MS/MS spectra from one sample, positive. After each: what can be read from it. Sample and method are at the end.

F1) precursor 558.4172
major [> 50 %]: 117.090 [C6H13O2+]
moderate [10–50 %]: 115.075 [C6H11O2+], 175.132 [C9H19O3+], 233.173 [C12H25O4+], 279.092, 280.095
minor [≤ 10 %]: 99.080 [C6H11O+], 101.095 [C6H13O+]
What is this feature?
Tentatively PPG (9), CC(O)COC(C)COC(C)COC(C)COC(C)COC(C)COC(C)COC(C)COC(C)CO or a related isomer (C27H56O10, [M+NH4]+). Likely class: Organooxygen compounds. Eluted at 8.1 min.
Possible structures for C27H56O10 [M+NH4]+ (probability): PPG (9), CC(O)COC(C)COC(C)COC(C)COC(C)COC(C)COC(C)COC(C)COC(C)CO: 40%; other: 60%

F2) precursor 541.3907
major [> 50 %]: 117.090 [C6H13O2+]
moderate [10–50 %]: 79.054 [C6H7+], 81.070 [C6H9+], 91.054 [C7H7+], 93.069 [C7H9+], 95.048 [C6H7O+], 105.069 [C8H9+], 107.085 [C8H11+], 109.064 [C7H9O+], 115.075 [C6H11O2+], 117.069 [C9H9+], 119.085 [C9H11+], 131.085 [C10H11+], 135.079 [C9H11O+], 145.100 [C11H13+], 175.132 [C9H19O3+], 473.371
minor [≤ 10 %]: 95.085 [C7H11+], 97.064 [C6H9O+], 99.080 [C6H11O+], 100.075, 107.048 [C7H7O+], 121.064 [C8H9O+], 129.069 [C10H9+], 131.048 [C9H7O+], 133.100 [C10H13+], 143.085 [C11H11+], 145.064 [C10H9O+], 147.079 [C10H11O+], 159.080 [C11H11O+], 161.095 [C11H13O+], 163.111 [C11H15O+], 233.173 [C12H25O4+], 337.247, 405.308, 523.320
Which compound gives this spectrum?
[M+H]+ of C27H56O10, probably PPG (9), CC(O)COC(C)COC(C)COC(C)COC(C)COC(C)COC(C)COC(C)COC(C)CO. Likely class: Organooxygen compounds. Eluted at 8.1 min.
Possible structures for C27H56O10 [M+H]+ (probability): PPG (9), CC(O)COC(C)COC(C)COC(C)COC(C)COC(C)COC(C)COC(C)COC(C)CO: 81%; other: 19%

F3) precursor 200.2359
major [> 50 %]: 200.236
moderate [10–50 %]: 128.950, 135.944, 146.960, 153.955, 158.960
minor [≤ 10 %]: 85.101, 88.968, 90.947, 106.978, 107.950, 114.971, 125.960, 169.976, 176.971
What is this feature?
Best ion formula, uncertain: C13H30N+. This spectrum alone may not be enough to confirm it. Much of the strong signal is not assigned to this ion. Eluted at 8.2 min.

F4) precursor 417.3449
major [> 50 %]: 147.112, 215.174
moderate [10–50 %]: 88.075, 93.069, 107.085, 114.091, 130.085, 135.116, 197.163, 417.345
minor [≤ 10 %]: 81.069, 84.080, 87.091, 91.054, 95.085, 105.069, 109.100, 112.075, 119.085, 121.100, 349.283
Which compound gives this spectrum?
Ranked ion formulas (unconfirmed): C26H45N2O2+ (100% of fragment height). The first would be C26H44N2O2 as [M+H]+. Under C26H45N2O2+: fragments: 349.283 C21H37N2O2+, 215.174 C11H23N2O2+, 197.163 C11H21N2O+, 147.112 C6H15N2O2+, 135.116 C10H15+, 130.085 C6H12NO2+, 121.100 C9H13+, 119.085 C9H11+, 114.091 C6H12NO+, 112.075 C6H10NO+, 109.100 C8H13+, 107.085 C8H11+, 105.069 C8H9+, 95.085 C7H11+, 93.069 C7H9+, 91.054 C7H7+, 88.075 C4H10NO+, 87.091 C4H11N2+, 84.080 C5H10N+, 81.069 C6H9+. Eluted at 8.2 min.

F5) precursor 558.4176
major [> 50 %]: 117.090 [C6H13O2+]
moderate [10–50 %]: 115.075 [C6H11O2+], 175.132 [C9H19O3+], 233.173 [C12H25O4+]
minor [≤ 10 %]: 99.080 [C6H11O+], 101.095 [C6H13O+], 291.215 [C15H31O5+]
What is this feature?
[M+NH4]+ of C27H56O10; best candidate, uncertain: PPG (9), CC(O)COC(C)COC(C)COC(C)COC(C)COC(C)COC(C)COC(C)COC(C)CO. Likely class: Organooxygen compounds. Eluted at 8.2 min.
Possible structures for C27H56O10 [M+NH4]+ (probability): PPG (9), CC(O)COC(C)COC(C)COC(C)COC(C)COC(C)COC(C)COC(C)COC(C)CO: 67%; other: 33%

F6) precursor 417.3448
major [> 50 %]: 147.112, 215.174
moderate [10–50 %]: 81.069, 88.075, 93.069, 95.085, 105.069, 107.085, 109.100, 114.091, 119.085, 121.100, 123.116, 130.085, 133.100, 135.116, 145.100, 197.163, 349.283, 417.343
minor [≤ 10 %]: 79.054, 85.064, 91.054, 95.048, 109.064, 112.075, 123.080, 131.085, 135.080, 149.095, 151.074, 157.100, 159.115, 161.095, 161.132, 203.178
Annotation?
Ranked ion formulas (unconfirmed): C26H45N2O2+ (100% of fragment height). The first would be C26H44N2O2 as [M+H]+. Under C26H45N2O2+: peaks explained: 349.283 C21H37N2O2+, 215.174 C11H23N2O2+, 203.178 C15H23+, 197.163 C11H21N2O+, 161.132 C12H17+, 161.095 C11H13O+, 159.115 C12H15+, 157.100 C12H13+, 151.074 C9H11O2+, 149.095 C10H13O+, 147.112 C6H15N2O2+, 145.100 C11H13+, 135.116 C10H15+, 135.080 C9H11O+, 133.100 C10H13+, 131.085 C10H11+, 130.085 C6H12NO2+, 123.116 C9H15+, 123.080 C8H11O+, 121.100 C9H13+, 119.085 C9H11+, 114.091 C6H12NO+, 112.075 C6H10NO+, 109.100 C8H13+, 109.064 C7H9O+, 107.085 C8H11+, 105.069 C8H9+, 95.085 C7H11+, 95.048 C6H7O+, 93.069 C7H9+, 91.054 C7H7+, 88.075 C4H10NO+, 85.064 C5H9O+, 81.069 C6H9+, 79.054 C6H7+. Neutral losses: C5H8 to 349.283. Eluted at 8.3 min.

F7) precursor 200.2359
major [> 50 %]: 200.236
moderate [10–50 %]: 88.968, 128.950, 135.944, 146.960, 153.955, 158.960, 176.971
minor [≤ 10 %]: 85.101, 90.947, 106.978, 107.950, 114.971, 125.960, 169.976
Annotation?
Best ion formula, uncertain: C13H30N+. This spectrum alone may not be enough to confirm it. Much of the strong signal is not assigned to this ion. Eluted at 8.3 min.

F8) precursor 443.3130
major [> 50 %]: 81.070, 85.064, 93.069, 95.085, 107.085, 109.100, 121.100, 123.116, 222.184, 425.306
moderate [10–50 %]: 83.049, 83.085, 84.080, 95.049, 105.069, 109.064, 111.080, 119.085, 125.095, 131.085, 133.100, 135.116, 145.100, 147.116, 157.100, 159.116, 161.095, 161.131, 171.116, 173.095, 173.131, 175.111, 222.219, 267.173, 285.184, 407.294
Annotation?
Low-mass fragments fit 173.131 C13H17+, 171.116 C13H15+, 161.131 C12H17+, 159.116 C12H15+, 157.100 C12H13+, 147.116 C11H15+, 145.100 C11H13+, 135.116 C10H15+, 133.100 C10H13+, 131.085 C10H11+, 125.095 C8H13O+, 123.116 C9H15+, 121.100 C9H13+, 119.085 C9H11+, 111.080 C7H11O+, 109.100 C8H13+, 109.064 C7H9O+, 107.085 C8H11+, 105.069 C8H9+, 95.085 C7H11+, 95.049 C6H7O+, 93.069 C7H9+, 85.064 C5H9O+, 84.080 C5H10N+, 83.085 C6H11+, 83.049 C5H7O+, 81.070 C6H9+. Commonly read as 84.080 (lysine or pipecolate immonium), though other structures fit. Eluted at 8.4 min.

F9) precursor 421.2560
major [> 50 %]: 81.070 [C6H9+], 109.101 [C8H13+], 147.112, 148.116, 216.178
moderate [10–50 %]: 82.073, 83.085 [C6H11+], 85.064 [C5H9O+], 88.075, 93.069 [C7H9+], 95.085 [C7H11+], 105.069 [C8H9+], 107.085 [C8H11+], 111.116 [C8H15+], 114.091, 115.094, 119.085 [C9H11+], 121.100 [C9H13+], 123.116 [C9H15+], 127.111 [C8H15O+], 129.127 [C8H17O+], 130.085, 133.100 [C10H13+], 135.116 [C10H15+], 137.132 [C10H17+], 145.100 [C11H13+], 149.022 [C8H5O3+], 149.116, 157.100 [C12H13+], 215.174, 217.180, 353.305, 403.302, 421.252 [precursor]
minor [≤ 10 %]: 109.064 [C7H9O+], 198.167
What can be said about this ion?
The ion is C24H37O6+. This scan alone may not settle the call. Eluted at 8.4 min.

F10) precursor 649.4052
major [> 50 %]: 81.033 [C5H5O+], 85.064 [C5H9O+], 105.069 [C8H9+], 109.064 [C7H9O+], 151.074 [C9H11O2+], 193.084 [C11H13O3+], 277.141 [C16H21O4+]
moderate [10–50 %]: 79.054 [C6H7+], 81.069 [C6H9+], 91.054 [C7H7+], 93.069 [C7H9+], 95.048 [C6H7O+], 95.085 [C7H11+], 99.043 [C5H7O2+], 107.048 [C7H7O+], 107.085 [C8H11+], 111.080 [C7H11O+], 119.085 [C9H11+], 121.064 [C8H9O+], 121.100 [C9H13+], 123.080 [C8H11O+], 125.059 [C7H9O2+], 131.085 [C10H11+], 133.064 [C9H9O+], 133.100 [C10H13+], 143.085 [C11H11+], 145.100 [C11H13+], 147.079 [C10H11O+], 157.100 [C12H13+], 169.100 [C13H13+], 171.116 [C13H15+], 173.095 [C12H13O+], 187.110 [C13H15O+], 251.126 [C14H19O4+], 265.141 [C15H21O4+], 289.178 [C18H25O3+]
Which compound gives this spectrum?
Best ion formula, uncertain: C40H57O7+. Eluted at 8.4 min.

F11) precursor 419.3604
major [> 50 %]: 147.112 [C6H15N2O2+], 215.174 [C11H23N2O2+]
moderate [10–50 %]: 81.069 [C6H9+], 88.075 [C4H10NO+], 114.091 [C6H12NO+], 130.085 [C6H12NO2+], 197.163 [C11H21N2O+], 419.360 [precursor]
minor [≤ 10 %]: 84.080 [C5H10N+], 95.085 [C7H11+], 112.075 [C6H10NO+], 121.100 [C9H13+], 137.131 [C10H17+], 351.298 [C21H39N2O2+ loss of C5H8]
Best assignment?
C26H47N2O2+; most likely C26H46N2O2 as [M+H]+. No structure assigned. Eluted at 8.5 min.

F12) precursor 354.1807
major [> 50 %]: 81.069 [C6H9+], 155.061 [C9H12Cl+]
moderate [10–50 %]: 79.054 [C6H7+], 91.054 [C7H7+], 93.069 [C7H9+], 105.069 [C8H9+], 107.085 [C8H11+], 109.064 [C7H9O+], 119.085 [C9H11+], 126.090 [C7H12NO+], 127.030 [C7H8Cl+], 133.100 [C10H13+], 143.025 [C7H8ClO+], 151.111 [C10H15O+], 157.100 [C12H13+], 159.116 [C12H15+], 161.095 [C11H13O+], 193.076 [C12H14Cl+], 197.071 [C11H14ClO+], 279.149 [C17H24ClO+ loss of C2H5NO2]
minor [≤ 10 %]: 76.039 [C2H6NO2+], 84.080 [C5H10N+], 95.085 [C7H11+], 102.054 [C4H8NO2+], 121.100 [C9H13+], 123.080 [C8H11O+], 131.085 [C10H11+], 143.085 [C11H11+], 145.100 [C11H13+], 153.045 [C9H10Cl+], 169.077 [C10H14Cl+], 169.100 [C13H13+], 175.111 [C12H15O+], 183.116 [C14H15+], 225.163 [C17H21+], 354.179 [precursor]
What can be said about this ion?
Best ion formula, uncertain: C19H29ClNO3+. Eluted at 8.5 min.

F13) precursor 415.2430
major [> 50 %]: 83.085 [C6H11+], 98.983 [H4O4P+], 101.095 [C6H13O+], 124.999 [C2H6O4P+], 143.009 [C2H8O5P+], 199.072 [C6H16O5P+], 225.087 [C8H18O5P+], 243.098 [C8H20O6P+]
moderate [10–50 %]: 81.069 [C6H9+], 93.069 [C7H9+], 95.085 [C7H11+], 105.069 [C8H9+], 107.085 [C8H11+], 109.100 [C8H13+], 119.085 [C9H11+], 121.100 [C9H13+], 127.111 [C8H15O+], 133.100 [C10H13+], 145.100 [C11H13+], 147.116 [C11H15+], 151.074 [C9H11O2+], 159.116 [C12H15+], 161.095 [C11H13O+], 163.111 [C11H15O+], 169.025 [C4H10O5P+], 171.116 [C13H15+], 199.110 [C14H15O+], 207.136 [C13H19O2+], 217.121 [C14H17O2+], 299.160 [C12H28O6P+], 315.155 [C12H28O7P+], 343.185 [C14H32O7P+ loss of C4H8O], 379.299, 397.234, 397.308, 415.242 [precursor]
Which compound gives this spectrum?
Likely bis(2-butoxyethyl) 2-(3-hydroxybutoxy)ethyl phosphate, CCCCOCCOP(=O)(OCCOCCCC)OCCOCCC(C)O or a close isomer (C18H39O8P, [M+H]+). Likely class: Organic phosphoric acids and derivatives. Eluted at 8.5 min.

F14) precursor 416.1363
major [> 50 %]: 109.064 [C7H9O+]
moderate [10–50 %]: 81.069 [C6H9+], 126.090 [C7H12NO+], 159.079 [C11H11O+], 195.056 [C11H12ClO+], 223.051 [C12H12ClO2+], 305.128 [C18H22ClO2+], 416.136 [precursor]
minor [≤ 10 %]: 79.054 [C6H7+], 131.085 [C10H11+], 133.100 [C10H13+], 143.084 [C11H11+], 145.100 [C11H13+], 155.025 [C8H8ClO+], 161.095 [C11H13O+], 166.085 [C9H12NO2+], 187.074 [C12H11O2+], 197.071 [C11H14ClO+], 223.147 [C17H19+], 251.141 [C18H19O+], 259.027 [C12H13Cl2O2+], 269.152 [C18H21O2+], 287.118 [C18H20ClO+], 341.105 [C18H23Cl2O2+ loss of C2H5NO2]
Which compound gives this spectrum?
Best ion formula, uncertain: C20H28Cl2NO4+. Eluted at 8.6 min.

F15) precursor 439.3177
major [> 50 %]: 109.100 [C8H13+], 149.022 [C8H5O3+]
moderate [10–50 %]: 81.069 [C6H9+], 83.085 [C6H11+], 93.069 [C7H9+], 95.085 [C7H11+], 97.101 [C7H13+], 107.085 [C8H11+], 111.116 [C8H15+], 119.085 [C9H11+], 121.100 [C9H13+], 123.116 [C9H15+], 127.111 [C8H15O+], 129.126 [C8H17O+], 133.100 [C10H13+], 137.132 [C10H17+], 145.100 [C11H13+], 167.033, 403.300, 421.312, 439.318 [precursor]
minor [≤ 10 %]: 105.069 [C8H9+], 109.064 [C7H9O+], 135.116 [C10H15+], 145.121 [C8H17O2+], 147.116 [C11H15+], 157.100 [C12H13+], 159.116 [C12H15+], 171.116 [C13H15+], 173.095 [C12H13O+], 179.178 [C13H23+], 183.115 [C14H15+], 197.131 [C15H17+], 209.131 [C16H17+], 211.147 [C16H19+], 267.172 [C19H23O+]
Which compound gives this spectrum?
Best ion formula, uncertain: C29H43O3+. Eluted at 8.7 min.

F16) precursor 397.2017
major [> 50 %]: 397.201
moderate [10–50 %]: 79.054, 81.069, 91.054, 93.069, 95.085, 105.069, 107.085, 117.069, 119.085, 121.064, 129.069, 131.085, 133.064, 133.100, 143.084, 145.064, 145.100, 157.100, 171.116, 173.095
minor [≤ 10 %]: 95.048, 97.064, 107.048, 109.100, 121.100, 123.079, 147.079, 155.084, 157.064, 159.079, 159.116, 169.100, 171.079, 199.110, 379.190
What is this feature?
Ranked ion formulas (unconfirmed): C21H33O5S+ (100% of fragment height); C24H30ClN2O+ (100% of fragment height). Under C21H33O5S+: assigned ions: 199.110 C14H15O+, 173.095 C12H13O+, 171.116 C13H15+, 171.079 C12H11O+, 169.100 C13H13+, 159.116 C12H15+, 159.079 C11H11O+, 157.100 C12H13+, 157.064 C11H9O+, 155.084 C12H11+, 147.079 C10H11O+, 145.100 C11H13+, 145.064 C10H9O+, 143.084 C11H11+, 133.100 C10H13+, 133.064 C9H9O+, 131.085 C10H11+, 129.069 C10H9+, 123.079 C8H11O+, 121.100 C9H13+, 121.064 C8H9O+, 119.085 C9H11+, 117.069 C9H9+, 109.100 C8H13+, 107.085 C8H11+, 107.048 C7H7O+, 105.069 C8H9+, 97.064 C6H9O+, 95.085 C7H11+, 95.048 C6H7O+, 93.069 C7H9+, 91.054 C7H7+, 81.069 C6H9+, 79.054 C6H7+. Eluted at 8.7 min.

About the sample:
Source given for the study: environmental samples
Mass spectrometer: Q Exactive
Preparation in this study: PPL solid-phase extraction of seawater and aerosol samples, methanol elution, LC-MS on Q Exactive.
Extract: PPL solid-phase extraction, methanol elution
Time: bloom 1
Title: IIN - MART2018 Sea Spray Aerosol
